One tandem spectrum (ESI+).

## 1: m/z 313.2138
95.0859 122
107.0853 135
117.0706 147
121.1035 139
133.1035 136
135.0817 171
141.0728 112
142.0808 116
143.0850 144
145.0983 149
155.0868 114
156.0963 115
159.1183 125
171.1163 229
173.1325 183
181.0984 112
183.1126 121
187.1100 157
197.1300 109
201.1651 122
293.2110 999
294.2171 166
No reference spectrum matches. No formula scored well. Small ions: 173.1325 C13H17+, 171.1163 C13H15+, 143.0850 C11H11+, 117.0706 C9H9+, 107.0853 C8H11+, 95.0859 C7H11+. RT = 5.8 min

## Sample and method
Sample origin: Acer (maple)
Mass spectrometer: maXis
Material: maple leaves
Method: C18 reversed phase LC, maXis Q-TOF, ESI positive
Extract: dichloromethane-methanol (2:1)
Study: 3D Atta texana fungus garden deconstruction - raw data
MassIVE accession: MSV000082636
